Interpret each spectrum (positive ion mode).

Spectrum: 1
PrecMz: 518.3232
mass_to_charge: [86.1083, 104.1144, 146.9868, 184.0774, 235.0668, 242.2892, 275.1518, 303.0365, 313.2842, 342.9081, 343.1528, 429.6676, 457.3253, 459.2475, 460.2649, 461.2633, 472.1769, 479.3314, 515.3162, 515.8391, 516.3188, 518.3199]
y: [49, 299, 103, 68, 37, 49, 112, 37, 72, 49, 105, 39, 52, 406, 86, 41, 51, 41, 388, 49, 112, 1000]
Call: Tentatively the lipid LPC 16:0 (C24H50NO7P, [M+Na]+). RT 368 s.

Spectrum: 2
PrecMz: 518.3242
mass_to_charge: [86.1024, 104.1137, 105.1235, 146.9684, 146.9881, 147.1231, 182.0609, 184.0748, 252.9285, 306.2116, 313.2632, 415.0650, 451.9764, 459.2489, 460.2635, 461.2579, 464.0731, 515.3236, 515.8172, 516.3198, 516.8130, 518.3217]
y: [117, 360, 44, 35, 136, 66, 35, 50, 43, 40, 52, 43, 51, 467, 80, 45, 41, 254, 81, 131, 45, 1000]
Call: Tentatively the lipid LPC 16:0 (C24H50NO7P, [M+Na]+). RT 369 s.

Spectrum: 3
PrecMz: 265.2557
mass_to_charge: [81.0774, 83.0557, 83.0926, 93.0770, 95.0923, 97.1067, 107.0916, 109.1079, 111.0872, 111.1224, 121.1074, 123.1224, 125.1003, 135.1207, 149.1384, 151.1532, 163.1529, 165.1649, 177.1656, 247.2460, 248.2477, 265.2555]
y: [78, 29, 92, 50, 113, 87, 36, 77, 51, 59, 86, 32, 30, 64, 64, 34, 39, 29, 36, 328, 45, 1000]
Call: Losses from the precursor: H2O to 247.2460. Fragments with one fitting formula: 165.1649 C12H21+. RT 381 s.

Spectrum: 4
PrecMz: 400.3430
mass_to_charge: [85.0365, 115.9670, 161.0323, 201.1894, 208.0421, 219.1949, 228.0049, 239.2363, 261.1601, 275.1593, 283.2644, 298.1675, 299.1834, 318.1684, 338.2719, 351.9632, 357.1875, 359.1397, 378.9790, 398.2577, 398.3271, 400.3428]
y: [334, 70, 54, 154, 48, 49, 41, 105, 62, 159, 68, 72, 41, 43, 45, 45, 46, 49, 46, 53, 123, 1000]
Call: Best ion formula, uncertain: C23H46NO4+. RT 368 s.

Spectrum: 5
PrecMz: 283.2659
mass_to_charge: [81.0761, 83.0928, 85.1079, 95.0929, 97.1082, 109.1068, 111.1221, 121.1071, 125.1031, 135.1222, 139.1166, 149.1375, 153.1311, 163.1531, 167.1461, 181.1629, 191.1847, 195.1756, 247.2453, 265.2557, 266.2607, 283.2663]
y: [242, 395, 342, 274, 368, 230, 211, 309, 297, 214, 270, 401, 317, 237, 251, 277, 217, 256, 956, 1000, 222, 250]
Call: Composition C18H35O2+; not identified further. A better scan would help confirm this. Much of the strong signal is not assigned to this ion. RT 378 s.

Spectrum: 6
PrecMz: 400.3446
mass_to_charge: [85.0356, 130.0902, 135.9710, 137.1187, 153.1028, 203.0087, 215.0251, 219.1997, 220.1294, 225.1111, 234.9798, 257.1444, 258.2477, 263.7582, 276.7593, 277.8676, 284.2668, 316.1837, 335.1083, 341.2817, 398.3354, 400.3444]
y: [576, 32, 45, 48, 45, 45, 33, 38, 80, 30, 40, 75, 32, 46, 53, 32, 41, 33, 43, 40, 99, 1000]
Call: Composition C23H46NO4+; not identified further. A better scan would help confirm this. RT 368 s.

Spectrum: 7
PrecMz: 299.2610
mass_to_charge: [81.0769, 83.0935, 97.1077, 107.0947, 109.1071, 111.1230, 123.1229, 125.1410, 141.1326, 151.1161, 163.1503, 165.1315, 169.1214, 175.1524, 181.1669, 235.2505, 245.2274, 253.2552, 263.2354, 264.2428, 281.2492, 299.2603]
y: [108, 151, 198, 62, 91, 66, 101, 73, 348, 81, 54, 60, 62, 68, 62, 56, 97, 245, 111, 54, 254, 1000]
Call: Composition C18H35O3+; not identified further. A better scan would help confirm this. RT 389 s.

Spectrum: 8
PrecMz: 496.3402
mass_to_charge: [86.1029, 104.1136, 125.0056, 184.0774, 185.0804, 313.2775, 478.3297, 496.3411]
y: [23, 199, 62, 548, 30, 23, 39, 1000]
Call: Composition C24H51NO7P+; not identified further. A better scan would help confirm this. RT 370 s.

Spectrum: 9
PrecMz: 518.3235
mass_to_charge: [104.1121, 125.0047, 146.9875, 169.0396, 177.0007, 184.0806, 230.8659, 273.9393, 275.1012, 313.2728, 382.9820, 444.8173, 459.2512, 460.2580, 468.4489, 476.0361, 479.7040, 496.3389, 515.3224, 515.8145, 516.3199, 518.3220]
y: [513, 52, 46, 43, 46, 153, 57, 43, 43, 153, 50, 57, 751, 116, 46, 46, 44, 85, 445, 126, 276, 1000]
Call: Likely the lipid LPC 16:0 (C24H50NO7P, [M+Na]+). RT 370 s.

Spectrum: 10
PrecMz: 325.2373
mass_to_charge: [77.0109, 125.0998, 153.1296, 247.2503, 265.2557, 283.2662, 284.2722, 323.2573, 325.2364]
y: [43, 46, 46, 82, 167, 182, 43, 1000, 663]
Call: Composition C17H34NaO4+; not identified further. Another ion of the same compound would help confirm this. Much of the strong signal is not assigned to this ion. RT 382 s.

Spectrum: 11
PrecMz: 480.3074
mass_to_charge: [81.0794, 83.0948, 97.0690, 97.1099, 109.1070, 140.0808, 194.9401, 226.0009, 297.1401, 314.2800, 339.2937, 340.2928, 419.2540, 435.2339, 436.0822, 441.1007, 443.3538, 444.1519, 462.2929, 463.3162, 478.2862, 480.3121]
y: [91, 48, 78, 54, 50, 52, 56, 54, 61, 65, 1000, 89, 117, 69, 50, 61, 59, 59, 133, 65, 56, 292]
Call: Composition C23H47NO7P+; not identified further. Much of the strong signal is not assigned to this ion. RT 362 s.

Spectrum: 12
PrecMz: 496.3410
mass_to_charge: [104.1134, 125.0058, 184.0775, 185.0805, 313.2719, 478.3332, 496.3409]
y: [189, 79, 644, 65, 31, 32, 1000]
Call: Composition C24H51NO7P+; not identified further. A better scan would help confirm this. RT 373 s.

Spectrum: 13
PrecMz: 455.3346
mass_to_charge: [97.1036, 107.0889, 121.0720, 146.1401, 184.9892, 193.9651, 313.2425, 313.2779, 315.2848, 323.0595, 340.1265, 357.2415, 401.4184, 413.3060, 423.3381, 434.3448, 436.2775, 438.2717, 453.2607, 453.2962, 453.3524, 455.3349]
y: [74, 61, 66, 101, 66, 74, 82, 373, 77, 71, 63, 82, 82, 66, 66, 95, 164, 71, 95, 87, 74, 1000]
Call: Best ion formula, uncertain: C24H48NaO6+. A better scan would help confirm this. RT 385 s.

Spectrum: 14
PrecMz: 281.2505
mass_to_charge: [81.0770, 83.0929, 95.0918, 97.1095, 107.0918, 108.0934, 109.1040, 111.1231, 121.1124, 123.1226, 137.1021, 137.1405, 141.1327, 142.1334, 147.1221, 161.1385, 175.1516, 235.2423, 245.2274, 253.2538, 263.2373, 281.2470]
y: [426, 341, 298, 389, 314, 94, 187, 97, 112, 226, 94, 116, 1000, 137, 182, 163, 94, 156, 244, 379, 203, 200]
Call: No confident match or formula. RT 390 s.

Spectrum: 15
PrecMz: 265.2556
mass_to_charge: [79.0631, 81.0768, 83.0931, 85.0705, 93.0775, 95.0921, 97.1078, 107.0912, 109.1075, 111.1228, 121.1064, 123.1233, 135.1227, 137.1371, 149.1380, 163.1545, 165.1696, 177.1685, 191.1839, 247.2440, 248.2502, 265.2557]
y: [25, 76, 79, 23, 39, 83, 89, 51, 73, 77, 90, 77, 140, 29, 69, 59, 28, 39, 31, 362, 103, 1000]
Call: Losses from the precursor: H2O to 247.2440. RT 380 s.

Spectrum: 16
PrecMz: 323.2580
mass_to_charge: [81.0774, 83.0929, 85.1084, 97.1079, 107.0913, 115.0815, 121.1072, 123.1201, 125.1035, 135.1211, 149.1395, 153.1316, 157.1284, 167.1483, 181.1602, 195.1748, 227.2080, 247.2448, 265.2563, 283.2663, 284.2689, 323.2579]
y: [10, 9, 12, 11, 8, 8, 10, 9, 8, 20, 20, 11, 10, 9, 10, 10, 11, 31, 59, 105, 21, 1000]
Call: Best ion formula, uncertain: C20H35O3+. A better scan would help confirm this. RT 379 s.

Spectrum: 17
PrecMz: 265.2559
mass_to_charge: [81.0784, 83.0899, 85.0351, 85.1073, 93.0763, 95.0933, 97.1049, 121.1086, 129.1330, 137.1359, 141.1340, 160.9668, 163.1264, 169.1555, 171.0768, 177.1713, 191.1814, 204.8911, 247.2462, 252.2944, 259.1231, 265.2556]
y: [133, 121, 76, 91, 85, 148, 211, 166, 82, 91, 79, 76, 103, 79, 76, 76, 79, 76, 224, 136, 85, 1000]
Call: Losses from the precursor: H2O to 247.2462. RT 378 s.

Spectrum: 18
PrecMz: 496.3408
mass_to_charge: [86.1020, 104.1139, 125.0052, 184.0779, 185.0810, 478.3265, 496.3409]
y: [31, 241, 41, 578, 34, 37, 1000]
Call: Composition C24H51NO7P+; not identified further. A better scan would help confirm this. RT 368 s.

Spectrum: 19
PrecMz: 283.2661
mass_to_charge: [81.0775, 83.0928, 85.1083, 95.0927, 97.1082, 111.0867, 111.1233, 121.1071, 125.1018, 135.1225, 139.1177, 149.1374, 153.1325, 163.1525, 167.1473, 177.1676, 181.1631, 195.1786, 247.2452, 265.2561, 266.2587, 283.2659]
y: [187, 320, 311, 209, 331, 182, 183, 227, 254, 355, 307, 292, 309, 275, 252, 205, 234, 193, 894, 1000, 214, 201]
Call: Losses from the precursor: H2O to 265.2561, 2 H2O to 247.2452. RT 381 s.

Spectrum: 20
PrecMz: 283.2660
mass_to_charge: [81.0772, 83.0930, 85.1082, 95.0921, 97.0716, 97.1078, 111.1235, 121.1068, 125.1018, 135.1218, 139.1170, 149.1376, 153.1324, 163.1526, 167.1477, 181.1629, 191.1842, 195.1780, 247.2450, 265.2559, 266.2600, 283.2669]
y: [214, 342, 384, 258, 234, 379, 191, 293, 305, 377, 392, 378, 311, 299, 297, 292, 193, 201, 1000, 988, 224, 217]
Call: Composition C18H35O2+; not identified further. A better scan would help confirm this. Much of the strong signal is not assigned to this ion. RT 379 s.

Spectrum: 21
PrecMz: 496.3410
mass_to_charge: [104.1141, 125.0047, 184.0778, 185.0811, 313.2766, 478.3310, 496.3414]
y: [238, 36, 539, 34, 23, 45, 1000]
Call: Composition C24H51NO7P+; not identified further. A better scan would help confirm this. RT 369 s.

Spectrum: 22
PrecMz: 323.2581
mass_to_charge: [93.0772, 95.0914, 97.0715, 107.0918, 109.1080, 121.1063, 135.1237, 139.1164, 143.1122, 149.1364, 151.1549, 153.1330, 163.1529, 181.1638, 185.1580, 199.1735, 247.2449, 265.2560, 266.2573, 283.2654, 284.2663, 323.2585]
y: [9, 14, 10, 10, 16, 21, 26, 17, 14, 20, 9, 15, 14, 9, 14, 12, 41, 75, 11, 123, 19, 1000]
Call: Best ion formula, uncertain: C20H35O3+. A better scan would help confirm this. RT 381 s.

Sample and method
Organism or sample type: Homo sapiens
MS platform: impact
Time: day 0
Clinical group: healthy
Extract: ethanol-water (9:1)
Method: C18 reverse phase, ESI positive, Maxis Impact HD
Material: feces
Data set: Malawi Legume Study
